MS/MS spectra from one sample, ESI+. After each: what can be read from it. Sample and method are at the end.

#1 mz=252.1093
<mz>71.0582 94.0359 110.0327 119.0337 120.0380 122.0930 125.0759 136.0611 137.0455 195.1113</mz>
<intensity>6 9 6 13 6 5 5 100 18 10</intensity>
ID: Tentatively Deoxyadenosine, Nc1ncnc2c1ncn2C1CC(O)C(CO)O1 (C10H13N5O3, [M+H]+). Confidence 0.58. Observed at 45 s.
Peak assignments: 137.0455 C5H5N4O+ (C5H9NO2 lost); 136.0611 C5H6N5+ (C5H8O3 lost); 119.0337 C5H3N4+ (C5H11NO3 lost)
Possible structures for C10H13N5O3 [M+H]+ (probability): Deoxyadenosine, Nc1ncnc2c1ncn2C1CC(O)C(CO)O1 (0.58); 5'-deoxyadenosine, CC1OC(n2cnc3c(N)ncnc32)C(O)C1O (0.04); cordycepin, Nc1ncnc2c1ncn2C1OC(CO)CC1O (0.04); something else (0.34)

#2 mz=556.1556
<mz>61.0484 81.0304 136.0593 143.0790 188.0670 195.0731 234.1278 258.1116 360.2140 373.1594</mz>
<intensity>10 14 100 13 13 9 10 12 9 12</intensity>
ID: Tentative composition C20H27N7O10P+. Confidence 0.68. Observed at 164 s.
Peak assignments: 360.2140 C17H26N7O2+ (C3HO8P lost); 136.0593 C4H10NO4+
Possible structures for C20H26N7O10P [M+H]+ (probability): Cc1cn(C2CC(OP(=O)(O)OCC3OC(n4cnc5c(N)ncnc54)CC3O)C(CO)O2)c(=O)[nH]c1=O (0.38); Cc1cn(C2CC(O)C(COP(=O)(O)OC3CC(n4cnc5c(N)ncnc54)OC3CO)O2)c(=O)[nH]c1=O (0.07); Cc1cn(C2CC(O)C(COP(=O)(O)OC3CC(n4cnc5cnc(N)nc54)OC3CO)O2)c(=O)[nH]c1=O (0.03); something else (0.52)

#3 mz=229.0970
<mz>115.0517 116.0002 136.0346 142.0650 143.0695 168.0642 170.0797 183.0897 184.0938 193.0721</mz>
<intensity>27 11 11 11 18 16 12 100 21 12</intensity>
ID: Tentative composition C13H13N2O2+. Observed at 189 s.

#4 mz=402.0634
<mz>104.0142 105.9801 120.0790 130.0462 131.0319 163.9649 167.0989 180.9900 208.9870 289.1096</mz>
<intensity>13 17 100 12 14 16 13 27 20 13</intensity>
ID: No formula scored well. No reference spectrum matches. Observed at 224 s.

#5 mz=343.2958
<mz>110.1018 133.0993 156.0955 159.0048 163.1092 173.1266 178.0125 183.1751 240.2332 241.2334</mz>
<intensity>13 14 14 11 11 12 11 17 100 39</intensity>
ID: Ion formula C19H39N2O3+; adduct and structure open. Observed at 328 s.

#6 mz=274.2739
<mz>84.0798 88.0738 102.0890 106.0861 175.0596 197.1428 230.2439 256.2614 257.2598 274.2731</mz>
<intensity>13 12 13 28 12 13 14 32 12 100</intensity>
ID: Ion formula C16H36NO2+; adduct and structure open. Observed at 335 s.

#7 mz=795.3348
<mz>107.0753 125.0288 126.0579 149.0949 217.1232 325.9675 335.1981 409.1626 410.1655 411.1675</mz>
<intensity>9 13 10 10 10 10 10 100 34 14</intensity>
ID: Tentative composition C44H52NaO12+. This ion alone may not settle the call. Confidence 0.70. Observed at 338 s.
Peak assignments: 217.1232 C14H17O2+; 149.0949 C10H13O+

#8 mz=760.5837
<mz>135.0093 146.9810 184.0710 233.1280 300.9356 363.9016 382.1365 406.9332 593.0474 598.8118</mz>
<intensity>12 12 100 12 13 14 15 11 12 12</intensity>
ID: Tentative composition C42H83NO8P+. Observed at 358 s.

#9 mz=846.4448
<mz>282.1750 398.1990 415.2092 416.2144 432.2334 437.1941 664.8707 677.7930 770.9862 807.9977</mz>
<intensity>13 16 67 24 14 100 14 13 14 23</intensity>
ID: Tentative composition C48H64NO12+. This ion alone may not settle the call. Confidence 0.76. Observed at 364 s.
Peak assignments: 437.1941 C26H29O6+; 415.2092 C24H31O6+; 398.1990 C16H32NO10+

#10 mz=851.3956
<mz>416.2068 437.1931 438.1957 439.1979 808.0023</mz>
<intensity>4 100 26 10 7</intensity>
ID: Tentative composition C48H60NaO12+. Confidence 0.79. Observed at 365 s.

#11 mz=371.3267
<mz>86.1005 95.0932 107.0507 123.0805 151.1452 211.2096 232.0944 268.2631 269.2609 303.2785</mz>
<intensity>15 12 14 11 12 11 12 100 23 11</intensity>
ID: Tentative composition C21H43N2O3+. Confidence 0.57. Observed at 365 s.
Peak assignments: 303.2785 C20H35N2+ (CH8O3 lost); 268.2631 C17H34NO+ (C4H9NO2 lost); 123.0805 C8H11O+

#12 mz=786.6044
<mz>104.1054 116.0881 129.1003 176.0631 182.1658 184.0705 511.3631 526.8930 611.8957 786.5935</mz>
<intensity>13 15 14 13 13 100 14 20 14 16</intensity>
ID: Ion formula C44H85NO8P+; adduct and structure open. A better scan would help confirm this. Observed at 378 s.

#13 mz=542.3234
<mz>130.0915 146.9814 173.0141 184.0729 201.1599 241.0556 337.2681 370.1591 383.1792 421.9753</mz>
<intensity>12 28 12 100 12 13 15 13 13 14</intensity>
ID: A weak lead: LPC 20:5, C28H48NO7P, [M+H]+. Confidence 0.57. Observed at 388 s.

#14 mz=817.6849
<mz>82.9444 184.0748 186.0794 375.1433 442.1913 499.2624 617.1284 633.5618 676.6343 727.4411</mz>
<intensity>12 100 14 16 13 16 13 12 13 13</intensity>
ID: Tentative composition C46H94N2O7P+. A better scan would help confirm this. Observed at 395 s.

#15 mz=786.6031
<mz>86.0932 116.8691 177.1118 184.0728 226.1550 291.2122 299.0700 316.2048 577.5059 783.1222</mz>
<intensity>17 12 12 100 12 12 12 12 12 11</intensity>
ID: Tentative composition C44H85NO8P+. Class: Glycerophospholipids. Confidence 0.74. Observed at 402 s.
Peak assignments: 291.2122 C22H27+; 226.1550 C9H25NO3P+

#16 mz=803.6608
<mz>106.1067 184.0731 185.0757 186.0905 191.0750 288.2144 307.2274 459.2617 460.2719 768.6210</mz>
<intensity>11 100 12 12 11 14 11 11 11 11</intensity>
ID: Probably SM 40:0;O4, C45H93N2O8P, as [M+H-H2O]+. A better scan would help confirm this. Confidence 0.70. Observed at 413 s.
Peak assignments: 768.6210 C45H87NO6P+ (H2O + NH3 lost); 288.2144 C15H30NO4+; 186.0905 C12H12NO+

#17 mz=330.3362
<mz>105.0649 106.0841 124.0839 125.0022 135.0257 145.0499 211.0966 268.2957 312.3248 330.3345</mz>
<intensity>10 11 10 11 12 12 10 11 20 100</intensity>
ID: Ion formula C20H44NO2+; adduct and structure open. Observed at 415 s.

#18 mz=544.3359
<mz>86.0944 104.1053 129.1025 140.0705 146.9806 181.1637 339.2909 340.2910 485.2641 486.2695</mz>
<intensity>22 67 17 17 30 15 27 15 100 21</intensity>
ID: Ion formula C26H52NNaO7P+; adduct and structure open. Class: Glycerophospholipids. Confidence 0.95. Observed at 415 s.
Peak assignments: 485.2641 C23H43NaO7P+ (C3H9N lost); 146.9806 C2H5NaO4P+; 140.0705 C7H10NO2+; 104.1053 C5H14NO+

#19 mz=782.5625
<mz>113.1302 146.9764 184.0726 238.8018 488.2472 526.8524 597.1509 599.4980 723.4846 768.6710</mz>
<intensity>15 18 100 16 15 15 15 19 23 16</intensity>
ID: Tentative composition C44H81NO8P+. A better scan would help confirm this. Observed at 420 s.

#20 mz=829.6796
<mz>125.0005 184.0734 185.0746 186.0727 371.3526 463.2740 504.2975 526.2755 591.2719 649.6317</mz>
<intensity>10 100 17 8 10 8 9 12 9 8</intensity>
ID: Tentative composition C47H94N2O7P+. Confidence 0.74. Observed at 440 s.
Peak assignments: 125.0005 C2H6O4P+

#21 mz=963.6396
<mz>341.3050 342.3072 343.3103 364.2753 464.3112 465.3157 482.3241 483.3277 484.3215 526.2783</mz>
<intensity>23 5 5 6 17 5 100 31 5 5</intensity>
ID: Tentative composition C46H97N2O14P2+. A better scan would help confirm this. Confidence 0.69. Observed at 442 s.

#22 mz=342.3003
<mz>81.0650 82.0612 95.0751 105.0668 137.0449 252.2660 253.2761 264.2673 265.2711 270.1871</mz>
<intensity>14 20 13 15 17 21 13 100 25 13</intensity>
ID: A weak lead: Cer 20:1;O2, C20H39NO3, [M+H]+. Observed at 445 s.

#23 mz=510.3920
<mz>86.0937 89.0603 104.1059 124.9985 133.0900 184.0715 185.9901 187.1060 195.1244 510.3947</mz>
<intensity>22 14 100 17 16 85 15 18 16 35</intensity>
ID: A weak lead: LPC O-18:0, C26H56NO6P, [M+H]+. Confidence 0.57. Observed at 454 s.
Peak assignments: 510.3947 C26H57NO6P+ (precursor); 124.9985 C2H6O4P+; 104.1059 C5H14NO+

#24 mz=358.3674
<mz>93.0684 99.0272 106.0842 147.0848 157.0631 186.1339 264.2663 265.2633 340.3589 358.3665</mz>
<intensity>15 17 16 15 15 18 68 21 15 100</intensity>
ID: Tentative composition C22H48NO2+. Some main peaks are unassigned, so the spectrum may be mixed. Observed at 459 s.

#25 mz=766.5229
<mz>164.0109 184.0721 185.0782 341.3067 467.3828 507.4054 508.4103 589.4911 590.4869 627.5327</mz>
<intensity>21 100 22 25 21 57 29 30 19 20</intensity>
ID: Losses from the precursor: C6H8O6 to 590.4869. No formula scored well. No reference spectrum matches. Observed at 466 s.

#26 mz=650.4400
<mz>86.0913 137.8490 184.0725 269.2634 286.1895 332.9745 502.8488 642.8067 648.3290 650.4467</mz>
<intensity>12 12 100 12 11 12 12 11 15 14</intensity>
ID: Probably PC 25:1;O, C33H64NO9P, as [M+H]+. Confidence 0.74. Observed at 473 s.

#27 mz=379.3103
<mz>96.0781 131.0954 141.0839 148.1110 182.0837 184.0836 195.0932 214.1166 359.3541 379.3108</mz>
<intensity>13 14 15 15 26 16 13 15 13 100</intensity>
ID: Tentative composition C24H40N2Na+. A better scan would help confirm this. Observed at 474 s.

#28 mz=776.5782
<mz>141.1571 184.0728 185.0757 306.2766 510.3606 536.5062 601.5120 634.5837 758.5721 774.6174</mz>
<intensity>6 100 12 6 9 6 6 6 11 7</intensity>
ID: Ion C42H83NO9P+, likely [M+H]+ of C42H82NO9P; structure open. Class: Glycerophospholipids. Confidence 0.70. Observed at 475 s.
Peak assignments: 758.5721 C42H81NO8P+ (H2O lost); 306.2766 C20H36NO+

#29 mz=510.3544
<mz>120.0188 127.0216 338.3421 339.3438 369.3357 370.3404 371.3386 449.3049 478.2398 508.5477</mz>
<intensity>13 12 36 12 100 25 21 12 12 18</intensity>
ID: Tentative composition C25H53NO7P+. Class: Glycerophospholipids. Confidence 0.81. Observed at 485 s.
Peak assignments: 449.3049 C23H46O6P+ (C2H7NO lost); 369.3357 C23H45O3+ (C2H8NO4P lost); 338.3421 C22H44NO+ (C3H9O6P lost)

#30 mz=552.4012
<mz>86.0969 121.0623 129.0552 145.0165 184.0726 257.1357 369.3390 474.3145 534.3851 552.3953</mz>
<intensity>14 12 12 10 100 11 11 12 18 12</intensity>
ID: A weak lead: LPC 20:0, C28H58NO7P, [M+H]+. Confidence 0.54. Observed at 488 s.
Peak assignments: 552.3953 C28H59NO7P+ (precursor); 129.0552 C6H9O3+; 86.0969 C5H12N+

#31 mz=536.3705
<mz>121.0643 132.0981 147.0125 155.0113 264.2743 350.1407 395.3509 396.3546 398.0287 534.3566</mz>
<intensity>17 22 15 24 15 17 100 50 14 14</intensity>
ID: Tentative composition C27H55NO7P+. Observed at 489 s.

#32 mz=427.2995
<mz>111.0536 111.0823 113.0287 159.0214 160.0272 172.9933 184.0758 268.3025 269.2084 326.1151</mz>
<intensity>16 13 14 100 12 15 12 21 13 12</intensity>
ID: No formula scored well. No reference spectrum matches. Observed at 509 s.

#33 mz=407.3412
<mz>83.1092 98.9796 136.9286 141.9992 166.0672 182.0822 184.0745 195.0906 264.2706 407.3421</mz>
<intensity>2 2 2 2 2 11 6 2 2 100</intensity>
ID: No formula scored well. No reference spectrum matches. Observed at 516 s.

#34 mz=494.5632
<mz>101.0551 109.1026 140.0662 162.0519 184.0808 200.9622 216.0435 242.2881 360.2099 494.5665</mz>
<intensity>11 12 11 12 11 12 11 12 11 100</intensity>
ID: Tentative composition C34H72N+. A better scan would help confirm this. Observed at 518 s.

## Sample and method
Species named by the depositors: Homo sapiens
Acquired on: maXis
Preparation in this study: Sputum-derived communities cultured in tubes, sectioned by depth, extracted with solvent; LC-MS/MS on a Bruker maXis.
Treatment: tobramycin
Material: sputum culture section
Study: 3D WinCF Tubes
